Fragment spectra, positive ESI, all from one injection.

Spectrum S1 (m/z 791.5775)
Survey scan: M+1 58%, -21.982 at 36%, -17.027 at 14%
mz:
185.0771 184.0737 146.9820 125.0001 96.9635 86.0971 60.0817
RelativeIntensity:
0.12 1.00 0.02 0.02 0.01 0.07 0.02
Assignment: Likely the lipid PC O-38:7 (C46H80NO7P, [M+H]+). The selected precursor is its M+1 isotope peak. Elutes at 10.0 min. Collision energy 27.5.

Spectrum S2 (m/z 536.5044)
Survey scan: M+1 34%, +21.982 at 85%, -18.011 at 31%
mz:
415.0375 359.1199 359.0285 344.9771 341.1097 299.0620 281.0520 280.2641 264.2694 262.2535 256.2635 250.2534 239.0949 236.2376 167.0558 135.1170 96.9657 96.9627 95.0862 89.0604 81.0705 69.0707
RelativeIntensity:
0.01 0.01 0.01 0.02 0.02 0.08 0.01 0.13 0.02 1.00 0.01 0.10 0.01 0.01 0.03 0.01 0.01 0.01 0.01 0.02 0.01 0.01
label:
- - - - - - - [C18H34NO+] - [C18H32N+] - [C17H32N+] - - - - - - - - - -
Assignment: A weak lead: Cer 34:2;O2, C34H65NO3, [M+H]+. Elutes at 10.0 min. Collision energy 27.5.

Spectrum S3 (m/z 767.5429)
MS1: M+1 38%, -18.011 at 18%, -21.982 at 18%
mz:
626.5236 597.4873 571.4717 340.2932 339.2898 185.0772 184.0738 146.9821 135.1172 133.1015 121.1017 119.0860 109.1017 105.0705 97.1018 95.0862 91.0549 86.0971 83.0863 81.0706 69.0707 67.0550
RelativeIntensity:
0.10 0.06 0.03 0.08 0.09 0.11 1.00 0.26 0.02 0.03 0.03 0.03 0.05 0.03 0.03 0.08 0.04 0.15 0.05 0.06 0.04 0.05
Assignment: The ion is C43H77NO8P+. Likely class: Glycerophospholipids. The selected precursor is its M+1 isotope peak. Elutes at 10.0 min. Collision energy 27.5.

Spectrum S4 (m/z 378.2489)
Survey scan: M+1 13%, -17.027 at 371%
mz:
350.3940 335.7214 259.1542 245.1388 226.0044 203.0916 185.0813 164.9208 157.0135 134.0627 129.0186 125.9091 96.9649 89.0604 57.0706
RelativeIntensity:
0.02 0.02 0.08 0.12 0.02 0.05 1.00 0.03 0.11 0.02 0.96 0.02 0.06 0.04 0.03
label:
- - [C13H23O5+ (loss of C5H13NO2)] [C12H21O5+ (*C(O)(CC(=O)OCCCC)C(=O)OCCCC)] - [C9H15O5+ (loss of C9H21NO2)] [C9H13O4+ (loss of C9H23NO3)] - [C6H5O5+] - [C5H5O4+] - - - -
Assignment: [M+NH4]+ of C18H32O7, probably Tributyl citrate, CCCCOC(=O)CC(O)(CC(=O)OCCCC)C(=O)OCCCC. Likely class: Carboxylic acids and derivatives. Elutes at 9.9 min. Collision energy 27.5.
Candidates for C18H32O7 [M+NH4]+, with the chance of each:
  Tributyl citrate, CCCCOC(=O)CC(O)(CC(=O)OCCCC)C(=O)OCCCC: 0.73
  tris(2-methylpropyl) 2-hydroxypropane-1,2,3-tricarboxylate, CC(C)COC(=O)CC(O)(CC(=O)OCC(C)C)C(=O)OCC(C)C: 0.05
  dibutyl 2-(1-butylperoxyethenyl)-2-hydroxybutanedioate, C=C(OOCCCC)C(O)(CC(=O)OCCCC)C(=O)OCCCC: 0.03
  something else: 0.19

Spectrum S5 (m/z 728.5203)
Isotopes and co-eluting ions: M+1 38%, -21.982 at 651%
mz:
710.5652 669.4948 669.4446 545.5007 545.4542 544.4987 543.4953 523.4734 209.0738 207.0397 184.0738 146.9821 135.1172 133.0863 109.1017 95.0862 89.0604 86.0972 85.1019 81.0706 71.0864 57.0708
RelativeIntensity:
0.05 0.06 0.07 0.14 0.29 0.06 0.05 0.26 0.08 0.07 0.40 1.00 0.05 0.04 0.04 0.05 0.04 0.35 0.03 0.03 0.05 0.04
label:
- - - - [C33H62NaO4+ (loss of C5H14NO4P)] - - [C33H63O4+] - [C5H13NaO5P+] - [C2H5NaO4P+] [C10H15+] - - [C7H11+] - [C5H12N+] - - [C5H11+] [C4H9+]
Assignment: Likely formula C38H76NO8P ([M+Na]+, ion C38H76NNaO8P+). Likely class: Glycerophospholipids. Elutes at 9.9 min. Collision energy 27.5.

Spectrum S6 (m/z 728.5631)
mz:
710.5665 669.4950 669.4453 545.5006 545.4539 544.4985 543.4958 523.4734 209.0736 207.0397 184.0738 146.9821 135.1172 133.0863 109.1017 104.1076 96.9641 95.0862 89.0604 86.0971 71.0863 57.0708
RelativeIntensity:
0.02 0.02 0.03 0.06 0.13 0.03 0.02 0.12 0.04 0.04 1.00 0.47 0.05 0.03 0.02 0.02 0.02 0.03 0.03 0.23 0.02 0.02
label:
- - - - - - - [C33H63O4+] - - [C5H15NO4P+] - [C10H15+] - - - - - - [C5H12N+] - -
Assignment: Likely formula C41H78NO7P ([M+H]+, ion C41H79NO7P+). Likely class: Glycerophospholipids. This scan alone may not settle the call. The spectrum may be mixed. Elutes at 9.9 min. Collision energy 27.5.

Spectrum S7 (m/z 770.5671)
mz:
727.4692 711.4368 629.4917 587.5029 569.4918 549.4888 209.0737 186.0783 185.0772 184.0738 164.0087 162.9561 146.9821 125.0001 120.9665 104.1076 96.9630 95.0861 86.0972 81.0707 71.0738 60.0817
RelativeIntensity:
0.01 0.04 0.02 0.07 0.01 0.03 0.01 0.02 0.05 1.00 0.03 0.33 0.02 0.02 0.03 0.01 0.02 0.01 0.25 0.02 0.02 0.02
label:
- - - - - - - - - [C5H15NO4P+] - - - - - - - - [C5H12N+] - - -
Assignment: Tentative composition C43H81NO8P+. The spectrum may be mixed. Elutes at 9.9 min. Collision energy 27.5.

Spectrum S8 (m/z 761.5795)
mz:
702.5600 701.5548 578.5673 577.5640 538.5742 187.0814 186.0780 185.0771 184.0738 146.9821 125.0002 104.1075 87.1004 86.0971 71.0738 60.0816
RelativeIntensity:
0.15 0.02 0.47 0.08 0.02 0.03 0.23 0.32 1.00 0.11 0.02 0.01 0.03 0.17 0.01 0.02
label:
- - - - - - - - [C5H15NO4P+] - - - - [C5H12N+] - -
Assignment: Tentative composition C41H82N2O8P+. Another ion of the same compound would help confirm this. The spectrum may be mixed. Elutes at 9.9 min. Collision energy 27.5.

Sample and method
Organism: Homo sapiens
Acquired on: Thermo Q Exactive Orbitrap
Preparation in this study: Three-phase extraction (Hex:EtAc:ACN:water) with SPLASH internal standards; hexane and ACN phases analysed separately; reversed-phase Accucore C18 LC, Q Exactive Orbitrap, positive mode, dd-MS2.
This injection: extract: acetonitrile phase (polar lipids); material: adipose tissue; clinical group: healthy; sample source: Gluteal WAT; chromatography: Reversed phase; Thermo Accucore C18 (150 x 2.1mm,2.6um)
Data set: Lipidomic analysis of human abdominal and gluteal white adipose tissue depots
